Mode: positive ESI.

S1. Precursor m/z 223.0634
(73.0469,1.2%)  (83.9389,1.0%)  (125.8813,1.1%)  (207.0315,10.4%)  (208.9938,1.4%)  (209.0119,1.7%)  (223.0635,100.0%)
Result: Reads as siloxane background ion. A better scan would help confirm this. It comes off at 1.3 min.

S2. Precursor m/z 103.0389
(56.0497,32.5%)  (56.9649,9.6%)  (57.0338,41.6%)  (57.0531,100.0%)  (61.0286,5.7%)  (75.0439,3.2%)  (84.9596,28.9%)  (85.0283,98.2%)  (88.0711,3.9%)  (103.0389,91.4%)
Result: Ion C4H7O3+, likely [M+H]+ of C4H6O3; structure open. It comes off at 1.5 min.

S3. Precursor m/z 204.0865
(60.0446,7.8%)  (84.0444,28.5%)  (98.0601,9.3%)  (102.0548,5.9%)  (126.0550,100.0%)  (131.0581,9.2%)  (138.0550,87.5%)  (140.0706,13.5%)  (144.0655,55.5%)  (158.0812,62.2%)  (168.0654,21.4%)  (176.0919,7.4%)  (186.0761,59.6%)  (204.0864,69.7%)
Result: [M+H-H2O]+ of C8H15NO6; probably N-acetylglucosamine, CC(=O)NC1C(O)OC(CO)C(O)C1O or a near isomer. It comes off at 1.8 min.
Peaks:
  204.0864 = precursor
  186.0761 = C8H12NO4+ loss of H2O
  176.0919 = C7H14NO4+ loss of CO
  168.0654 = C8H10NO3+ loss of 2 H2O
  158.0812 = C7H12NO3+ loss of CH2O2
  144.0655 = C6H10NO3+ loss of C2H4O2
  140.0706 = C7H10NO2+ loss of CH2O2 + H2O
  138.0550 = C7H8NO2+ loss of CH6O3
  126.0550 = C6H8NO2+ loss of C2H6O3
  102.0548 = C4H8NO2+
  98.0601 = C5H8NO+
  84.0444 = C4H6NO+
  60.0446 = C2H6NO+
Ranked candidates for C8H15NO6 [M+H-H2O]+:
  N-acetylglucosamine, CC(=O)NC1C(O)OC(CO)C(O)C1O: 0.22
  N-Acetyl-D-Mannosamine, CC(=O)NC(C=O)C(O)C(O)C(O)CO: 0.05
  none of these: 0.73

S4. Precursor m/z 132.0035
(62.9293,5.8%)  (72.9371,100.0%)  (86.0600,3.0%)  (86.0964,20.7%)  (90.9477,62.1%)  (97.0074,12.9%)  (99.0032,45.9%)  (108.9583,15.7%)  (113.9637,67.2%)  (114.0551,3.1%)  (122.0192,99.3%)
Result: Reads as inorganic or metal-containing ion. A better scan would help confirm this. It comes off at 1.3 min.

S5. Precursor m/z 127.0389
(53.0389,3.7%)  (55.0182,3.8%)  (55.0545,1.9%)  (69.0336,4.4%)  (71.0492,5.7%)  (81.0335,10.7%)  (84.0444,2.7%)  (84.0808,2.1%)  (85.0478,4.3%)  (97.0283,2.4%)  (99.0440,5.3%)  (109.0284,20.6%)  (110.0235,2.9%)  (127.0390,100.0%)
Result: Precursor loses H2O to 109.0284, CO to 99.0440, CH2O2 to 81.0335, C2H2O3 to 53.0389. Small ions: 109.0284 C6H5O2+, 99.0440 C5H7O2+, 97.0283 C5H5O2+, 81.0335 C5H5O+, 71.0492 C4H7O+, 69.0336 C4H5O+, 55.0545 C4H7+, 55.0182 C3H3O+, 53.0389 C4H5+. It comes off at 1.7 min.

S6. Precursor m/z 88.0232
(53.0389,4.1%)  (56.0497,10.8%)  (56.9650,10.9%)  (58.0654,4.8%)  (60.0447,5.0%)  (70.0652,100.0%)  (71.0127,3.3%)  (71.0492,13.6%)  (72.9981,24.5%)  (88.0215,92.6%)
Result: Small ions: 56.0497 C3H6N+. It comes off at 1.8 min.

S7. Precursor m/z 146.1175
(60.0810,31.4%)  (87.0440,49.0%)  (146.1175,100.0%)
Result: Tentatively Deoxycarnitine, C[N+](C)(C)CCCC(=O)O (C7H16NO2, [M]+). It comes off at 1.8 min.
Peaks:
  146.1175 = precursor
  87.0440 = C4H7O2+ loss of C3H9N
  60.0810 = C3H10N+ loss of C4H6O2
Ranked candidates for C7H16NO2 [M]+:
  Deoxycarnitine, C[N+](C)(C)CCCC(=O)O: 0.67
  Acetylcholine, CC(=O)OCC[N+](C)(C)C: 0.16
  none of these: 0.17

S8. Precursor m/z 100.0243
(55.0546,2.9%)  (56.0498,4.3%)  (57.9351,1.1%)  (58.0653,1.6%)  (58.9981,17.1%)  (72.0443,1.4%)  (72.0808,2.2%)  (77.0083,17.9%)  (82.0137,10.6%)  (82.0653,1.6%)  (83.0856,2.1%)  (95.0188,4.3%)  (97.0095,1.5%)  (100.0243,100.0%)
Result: Reads as magnesium adduct ion (MgC2H6NO2+). A better scan would help confirm this. It comes off at 1.3 min.

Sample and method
Organism: Homo sapiens
Sample: treatment: vegan diet; method: LC-MS/MS positive, data-dependent MS2 setting IE0; material: stool; extract: lyophilized
Project: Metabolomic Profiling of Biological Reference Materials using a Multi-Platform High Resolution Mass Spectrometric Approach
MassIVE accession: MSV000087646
